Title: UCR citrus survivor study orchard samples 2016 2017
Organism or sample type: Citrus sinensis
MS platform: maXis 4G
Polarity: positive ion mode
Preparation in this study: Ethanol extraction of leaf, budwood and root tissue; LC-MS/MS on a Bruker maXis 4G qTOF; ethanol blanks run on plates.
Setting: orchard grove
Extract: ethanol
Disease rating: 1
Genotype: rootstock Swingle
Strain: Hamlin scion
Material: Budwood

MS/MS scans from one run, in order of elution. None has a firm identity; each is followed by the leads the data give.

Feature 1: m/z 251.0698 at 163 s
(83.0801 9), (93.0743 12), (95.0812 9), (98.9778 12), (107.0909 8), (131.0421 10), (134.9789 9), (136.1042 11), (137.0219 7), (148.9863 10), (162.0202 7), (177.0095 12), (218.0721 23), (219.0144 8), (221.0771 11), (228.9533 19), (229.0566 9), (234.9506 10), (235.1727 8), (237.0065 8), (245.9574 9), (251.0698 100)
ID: Best ion formula, uncertain: C14H12NaO3+. Another ion of the same compound would help confirm this.

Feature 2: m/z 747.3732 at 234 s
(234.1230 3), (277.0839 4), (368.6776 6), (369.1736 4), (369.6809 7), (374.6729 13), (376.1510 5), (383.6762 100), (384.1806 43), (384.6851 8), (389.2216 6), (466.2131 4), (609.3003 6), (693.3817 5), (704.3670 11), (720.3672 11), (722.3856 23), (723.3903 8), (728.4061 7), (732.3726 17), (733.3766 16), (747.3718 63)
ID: Precursor loses HCN to 720.3672, HNCO to 704.3670. No confident formula. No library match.

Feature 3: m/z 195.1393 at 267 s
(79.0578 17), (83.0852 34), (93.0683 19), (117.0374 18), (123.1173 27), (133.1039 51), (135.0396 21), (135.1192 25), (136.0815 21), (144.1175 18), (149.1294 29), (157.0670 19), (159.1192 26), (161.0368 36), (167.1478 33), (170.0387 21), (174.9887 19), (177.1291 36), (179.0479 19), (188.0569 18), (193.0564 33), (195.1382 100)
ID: Best ion formula, uncertain: C12H19O2+. A better scan would help confirm this.

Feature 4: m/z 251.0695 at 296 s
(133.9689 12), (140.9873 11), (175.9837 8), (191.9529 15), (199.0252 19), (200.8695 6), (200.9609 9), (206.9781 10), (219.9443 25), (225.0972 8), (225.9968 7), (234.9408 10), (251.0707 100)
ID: Ion formula C14H12NaO3+; adduct and structure open. Another ion of the same compound would help confirm this.

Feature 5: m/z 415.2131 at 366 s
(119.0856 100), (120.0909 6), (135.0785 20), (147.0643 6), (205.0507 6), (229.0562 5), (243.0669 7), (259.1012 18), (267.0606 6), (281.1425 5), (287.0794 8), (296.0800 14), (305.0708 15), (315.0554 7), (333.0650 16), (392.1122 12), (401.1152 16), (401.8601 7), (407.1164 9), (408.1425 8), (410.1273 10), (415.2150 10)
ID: Best ion formula, uncertain: C24H31O6+. Much of the strong signal is not assigned to this ion.

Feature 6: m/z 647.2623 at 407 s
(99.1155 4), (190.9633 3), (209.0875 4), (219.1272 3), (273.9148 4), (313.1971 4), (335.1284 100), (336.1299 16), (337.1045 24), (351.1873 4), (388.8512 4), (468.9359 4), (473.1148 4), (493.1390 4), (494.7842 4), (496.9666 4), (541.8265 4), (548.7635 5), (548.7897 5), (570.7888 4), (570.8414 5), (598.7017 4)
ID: Best ion formula, uncertain: C38H40NaO8+.

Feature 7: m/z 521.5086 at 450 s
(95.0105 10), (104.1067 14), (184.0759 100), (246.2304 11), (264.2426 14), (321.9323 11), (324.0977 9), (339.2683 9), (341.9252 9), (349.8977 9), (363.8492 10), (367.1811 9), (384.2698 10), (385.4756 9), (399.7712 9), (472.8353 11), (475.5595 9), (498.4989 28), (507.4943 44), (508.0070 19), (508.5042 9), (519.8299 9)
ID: Fragments with one fitting formula: 104.1067 C5H14NO+. No confident formula. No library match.

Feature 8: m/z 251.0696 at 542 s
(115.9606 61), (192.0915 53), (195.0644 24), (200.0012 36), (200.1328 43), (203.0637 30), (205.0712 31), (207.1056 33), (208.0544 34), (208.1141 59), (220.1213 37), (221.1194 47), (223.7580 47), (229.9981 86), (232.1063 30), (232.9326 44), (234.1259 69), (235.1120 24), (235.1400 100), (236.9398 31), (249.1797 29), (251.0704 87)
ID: Best ion formula, uncertain: C14H12NaO3+. Another ion of the same compound would help confirm this.
